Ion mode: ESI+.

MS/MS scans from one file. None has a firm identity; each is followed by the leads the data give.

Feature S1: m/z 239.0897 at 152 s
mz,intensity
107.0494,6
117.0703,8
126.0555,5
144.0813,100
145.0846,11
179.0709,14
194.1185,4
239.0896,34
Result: Composition C10H16NaO5+; not identified further. Another ion of the same compound would help confirm this. Much of the strong signal is not assigned to this ion.

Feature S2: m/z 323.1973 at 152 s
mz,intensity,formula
84.0810,8,C5H10N+
86.0966,4,C5H12N+
126.0917,5,C7H12NO+
130.0867,8,C6H12NO2+
163.0868,13,C9H11N2O+
181.0975,100,C9H13N2O2+
182.1011,6,
211.1058,15,
323.1967,31,precursor
Result: Ion formula probably C17H27N2O4+. This spectrum alone may not be enough to confirm it.

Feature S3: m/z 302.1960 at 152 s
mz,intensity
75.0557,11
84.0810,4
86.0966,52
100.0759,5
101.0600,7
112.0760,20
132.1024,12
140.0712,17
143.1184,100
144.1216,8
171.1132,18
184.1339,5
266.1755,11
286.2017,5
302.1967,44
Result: Neutral losses: 2 H2O to 266.1755. By mass alone: 143.1184 C7H15N2O+, 140.0712 C7H10NO2+, 132.1024 C6H14NO2+, 112.0760 C6H10NO+, 101.0600 C5H9O2+, 100.0759 C5H10NO+, 86.0966 C5H12N+, 75.0557 C2H7N2O+. Possible markers: 86.0966 (leucine or isoleucine immonium). No confident formula. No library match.

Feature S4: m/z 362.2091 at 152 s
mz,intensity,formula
56.0500,5,C3H6N+
70.0655,46,C4H8N+
72.0812,59,C4H10N+
84.0810,22,C5H10N+
86.0966,42,C5H12N+
104.0531,7,
107.0494,11,C7H7O+
110.0716,6,C5H8N3+
116.0709,100,C5H10NO2+
117.0743,6,
120.0812,85,C8H10N+
121.0845,8,
129.1026,9,C6H13N2O+
130.0867,5,C6H12NO2+
136.0763,5,C8H10NO+
185.1654,5,C10H21N2O+
219.1496,52,C13H19N2O+
220.1531,6,
221.1286,5,C12H17N2O2+
229.1550,9,C11H21N2O3+
230.1588,5,
247.1446,16,C14H19N2O2+
263.1394,10,C14H19N2O3+ loss of C5H9NO
362.2106,5,precursor
Result: [M+H]+ of C19H27N3O4; a weak lead is Val-Phe-Pro, CC(C)C(N)C(=O)NC(Cc1ccccc1)C(=O)N1CCCC1C(=O)O or something close to it.
Ranked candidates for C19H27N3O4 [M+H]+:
  Val-Phe-Pro, CC(C)C(N)C(=O)NC(Cc1ccccc1)C(=O)N1CCCC1C(=O)O, p=43%
  not listed, p=57%

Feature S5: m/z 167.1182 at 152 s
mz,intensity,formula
55.0548,27,C4H7+
83.0857,41,C6H11+ loss of C3H4N2O
84.9599,69,
102.9704,7,
107.0857,5,C8H11+ loss of CH4N2O
120.0811,7,C8H10N+ loss of CH5NO
121.0843,4,
121.1014,5,
125.9866,5,
126.0917,100,C7H12NO+ loss of C2H3N
127.0950,9,
140.0346,5,
167.1181,35,precursor
Result: Ion formula probably C9H15N2O+.

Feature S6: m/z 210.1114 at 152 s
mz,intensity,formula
70.0655,8,C4H8N+
79.0545,5,C6H7+
81.0701,4,C6H9+
86.0966,11,C5H12N+
91.0543,5,C7H7+
93.0701,10,C7H9+
95.0856,7,C7H11+
105.0701,10,C8H9+
107.0857,35,C8H11+
119.0858,9,C9H11+ loss of C2H5NO3
121.1014,5,C9H13+ loss of C2H3NO3
122.0967,16,C8H12N+ loss of C3H4O3
124.0761,65,C7H10NO+ loss of C4H6O2
126.0917,8,C7H12NO+ loss of C4H4O2
131.0860,8,C10H11+ loss of CH5NO3
133.1016,87,C10H13+ loss of CH3NO3
134.1049,4,
135.0808,5,C9H11O+ loss of C2H5NO2
138.0918,7,C8H12NO+ loss of C3H4O2
147.1172,100,
148.1205,7,
149.1327,4,
151.1120,5,C10H15O+ loss of CHNO2
164.1073,17,C10H14NO+ loss of CH2O2
165.0914,4,C10H13O2+ loss of CH3NO
165.1277,18,
166.1229,8,C10H16NO+ loss of CO2
168.1022,15,C9H14NO2+ loss of C2H2O
175.1121,16,
175.1485,5,
192.1025,13,C11H14NO2+ loss of H2O
193.1229,44,
194.1182,24,
210.1119,32,precursor
Result: Ion formula probably C11H16NO3+.

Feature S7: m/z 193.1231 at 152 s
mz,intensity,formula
91.0544,7,C7H7+
105.0701,11,C8H9+ loss of C4H8O2
107.0858,15,C8H11+ loss of C4H6O2
119.0859,5,C9H11+ loss of C3H6O2
121.1016,4,C9H13+ loss of C3H4O2
131.0860,8,C10H11+ loss of C2H6O2
133.1016,100,C10H13+ loss of C2H4O2
134.1049,11,
135.0445,4,C8H7O2+ loss of C4H10
146.0605,9,
147.0638,5,
147.1172,47,C11H15+ loss of CH2O2
148.1205,6,
165.1278,9,C11H17O+ loss of CO
175.1122,12,C12H15O+ loss of H2O
193.1230,22,precursor
Result: Likely Jasmonic acid, CCC=CCC1C(=O)CCC1CC(=O)O (C12H18O3, [M+H-H2O]+).
Ranked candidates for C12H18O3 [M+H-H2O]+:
  Jasmonic acid, CCC=CCC1C(=O)CCC1CC(=O)O, p=75%
  not listed, p=25%

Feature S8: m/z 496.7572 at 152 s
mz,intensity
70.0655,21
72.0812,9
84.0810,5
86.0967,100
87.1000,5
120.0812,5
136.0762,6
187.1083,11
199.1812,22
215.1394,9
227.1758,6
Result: By mass alone: 136.0762 C8H10NO+, 86.0967 C5H12N+, 84.0810 C5H10N+, 72.0812 C4H10N+, 70.0655 C4H8N+. Possible markers: 86.0967 (leucine or isoleucine immonium), 70.0655 (proline immonium). No confident formula. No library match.

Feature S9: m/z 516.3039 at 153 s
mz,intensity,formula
69.0340,17,C4H5O+
70.0656,82,
72.0812,32,
83.0494,13,C5H7O+
84.0447,10,
84.0810,17,
86.0967,63,
87.0443,47,C4H7O2+
89.0599,100,C4H9O2+
99.0443,44,C5H7O2+
110.0716,11,
111.0444,26,C6H7O2+
116.0711,6,
120.0812,12,
125.0602,11,C7H9O2+
129.1027,11,
130.0868,4,
131.0708,6,C6H11O3+
132.1024,5,
133.0864,52,C6H13O3+
136.0763,8,
143.1183,4,
155.0707,22,C8H11O3+
157.1339,6,
173.0815,7,C8H13O4+
177.1127,5,C8H17O4+
215.1395,9,
230.0791,5,
243.0880,7,
263.1395,26,
287.1143,97,
288.1178,9,
305.1601,4,
499.2764,9,C22H43O12+ loss of NH3
Result: Ion formula probably C22H46NO12+.

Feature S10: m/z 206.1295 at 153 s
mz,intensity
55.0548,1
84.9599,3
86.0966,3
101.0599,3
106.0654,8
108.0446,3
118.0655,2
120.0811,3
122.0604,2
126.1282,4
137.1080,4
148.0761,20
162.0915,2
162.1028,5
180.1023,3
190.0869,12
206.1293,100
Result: By mass alone: 162.1028 C9H12N3+, 137.1080 C8H13N2+, 126.1282 C8H16N+, 122.0604 C7H8NO+, 120.0811 C8H10N+, 118.0655 C8H8N+, 108.0446 C6H6NO+, 106.0654 C7H8N+, 86.0966 C5H12N+, 55.0548 C4H7+. Possible markers: 86.0966 (leucine or isoleucine immonium). No confident formula. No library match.

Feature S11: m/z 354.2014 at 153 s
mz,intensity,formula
70.0656,16,C4H8N+
72.0812,7,C4H10N+
84.0447,10,C4H6NO+
84.0810,9,C5H10N+
86.0967,54,C5H12N+
87.1000,3,
98.0967,4,C6H12N+
110.0716,13,C5H8N3+
120.0812,11,C8H10N+
124.0762,3,C7H10NO+
128.0323,11,C3H7NNaO3+
129.1026,5,C6H13N2O+
130.0656,6,C9H8N+
136.0762,3,C8H10NO+
150.0554,9,C8H8NO2+
152.0710,9,C8H10NO2+
154.0842,6,C6H13NNaO2+
164.0708,6,C9H10NO2+
166.0616,6,C7H8N3O2+
177.1028,3,C10H13N2O+
180.0658,4,C9H10NO3+
182.0818,4,C9H12NO3+
194.0819,5,C10H12NO3+
195.1113,4,C8H16N2NaO2+
197.1292,13,C10H17N2O2+
211.1060,5,C8H16N2NaO3+
212.0922,4,C10H14NO4+
215.1396,9,C10H19N2O3+
225.0874,5,
241.1163,57,C9H18N2NaO4+
242.1199,6,
251.1508,7,
281.1288,6,
319.1290,3,
324.1895,6,C14H27N3NaO4+ loss of CH2O
354.2006,100,precursor
Result: Ion C15H29N3NaO5+, likely [M+Na]+ of C15H29N3O5; structure open.

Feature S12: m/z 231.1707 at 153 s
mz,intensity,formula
55.0548,5,C4H7+
62.0606,5,C2H8NO+
72.0812,75,C4H10N+
86.0967,100,C5H12N+
87.1000,6,
132.1024,5,C6H14NO2+ loss of C5H9NO
196.1340,14,C11H18NO2+ loss of H2O + NH3
214.1444,25,C11H20NO3+ loss of NH3
231.1706,7,precursor
Result: Ion C11H23N2O3+, likely [M+H]+ of C11H22N2O3; structure open. Class: Carboxylic acids and derivatives.
Ranked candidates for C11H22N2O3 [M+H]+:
  Valylleucine, CC(C)CC(NC(=O)C(N)C(C)C)C(=O)O, p=17%
  ValylIsoleucine, CCC(C)C(NC(=O)C(N)C(C)C)C(=O)O, p=11%
  not listed, p=72%

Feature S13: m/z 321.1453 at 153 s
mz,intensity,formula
70.0655,7,C4H8N+
72.0812,4,C4H10N+
84.0810,9,C5H10N+
86.0967,10,C5H12N+
116.0709,15,C5H10NO2+
120.0812,8,C8H10N+
122.0604,44,C7H8NO+
130.0868,5,C6H12NO2+
136.0762,100,C8H10NO+
137.0796,9,
150.0553,64,C8H8NO2+
151.0586,6,
164.0708,71,C9H10NO2+
165.0743,7,
168.0659,12,C8H10NO3+
177.1028,4,C10H13N2O+
178.0867,7,C10H12NO2+
182.0818,51,C9H12NO3+
183.0852,6,
291.1343,6,C15H19N2O4+ loss of CH2O
Result: Ion formula probably C16H21N2O5+. This spectrum alone may not be enough to confirm it.

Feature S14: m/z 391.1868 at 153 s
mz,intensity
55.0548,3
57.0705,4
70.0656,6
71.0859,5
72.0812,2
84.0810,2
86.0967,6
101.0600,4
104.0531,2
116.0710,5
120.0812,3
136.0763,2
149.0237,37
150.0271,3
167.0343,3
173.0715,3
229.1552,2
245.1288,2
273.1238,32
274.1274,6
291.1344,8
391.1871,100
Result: Candidate ion formulas, none certain: C20H27N2O6+ 0.76. If C20H27N2O6+: peaks explained: 291.1344 C15H19N2O4+, 273.1238 C15H17N2O3+, 245.1288 C14H17N2O2+, 229.1552 C11H21N2O3+, 173.0715 C10H9N2O+, 167.0343 C8H7O4+, 149.0237 C8H5O3+, 136.0763 C8H10NO+, 120.0812 C8H10N+, 116.0710 C5H10NO2+, 101.0600 C5H9O2+, 86.0967 C5H12N+, 84.0810 C5H10N+, 72.0812 C4H10N+, 71.0859 C5H11+, 70.0656 C4H8N+, 57.0705 C4H9+, 55.0548 C4H7+. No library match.

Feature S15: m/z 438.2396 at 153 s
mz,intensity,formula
70.0656,36,C4H8N+
72.0812,39,C4H10N+
74.0604,4,C3H8NO+
84.0447,6,C4H6NO+
84.0810,30,C5H10N+
86.0967,63,C5H12N+
104.0531,5,
110.0717,8,C5H8N3+
113.0712,9,C5H9N2O+
116.0709,9,C5H10NO2+
120.0812,31,C8H10N+
129.1027,14,C6H13N2O+
130.0869,3,C6H12NO2+
132.1024,7,C6H14NO2+
133.0654,7,C9H9O+
136.0762,11,C8H10NO+
143.1183,4,C7H15N2O+
155.1182,42,C8H15N2O+
159.0921,3,C10H11N2+
166.0867,4,C9H12NO2+
172.1448,13,C8H18N3O+
180.1024,11,C10H14NO2+
187.1448,11,C9H19N2O2+
251.0709,7,C16H11O3+
292.0975,3,C18H14NO3+
293.0811,6,C18H13O4+
316.1550,7,C18H22NO4+
325.1489,3,
421.2126,31,C25H29N2O4+ loss of NH3
422.2162,12,
438.2392,100,precursor
Result: [M+H]+ of C25H31N3O4; a weak lead is Lunarine, O=C1CCC23C=CC(=O)NCCCCNCCCNC(=O)C=Cc4ccc(c2c4)OC3C1 or something close to it.
Ranked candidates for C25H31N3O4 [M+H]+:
  Lunarine, O=C1CCC23C=CC(=O)NCCCCNCCCNC(=O)C=Cc4ccc(c2c4)OC3C1, p=25%
  not listed, p=75%

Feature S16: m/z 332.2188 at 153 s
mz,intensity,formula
60.0449,5,C2H6NO+
86.0967,33,C5H12N+
87.0555,8,C3H7N2O+
128.1074,5,C7H14NO+
132.1024,6,C6H14NO2+
149.0601,4,C9H9O2+
173.1290,100,C8H17N2O2+
174.1323,9,
201.1241,20,C9H17N2O3+
Result: [M+H]+ of C15H29N3O5; a weak lead is Ser-Ile-Leu, CCC(C)C(NC(=O)C(N)CO)C(=O)NC(CC(C)C)C(=O)O or something close to it.
Ranked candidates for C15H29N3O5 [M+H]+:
  Ser-Ile-Ile, CCC(C)C(NC(=O)C(NC(=O)C(N)CO)C(C)CC)C(=O)O, p=16%
  Ser-Ile-Leu, CCC(C)C(NC(=O)C(N)CO)C(=O)NC(CC(C)C)C(=O)O, p=10%
  Ser-Leu-Leu, CC(C)CC(NC(=O)C(CC(C)C)NC(=O)C(N)CO)C(=O)O, p=4%
  Ser-Leu-Ile, CCC(C)C(NC(=O)C(CC(C)C)NC(=O)C(N)CO)C(=O)O, p=4%
  not listed, p=66%
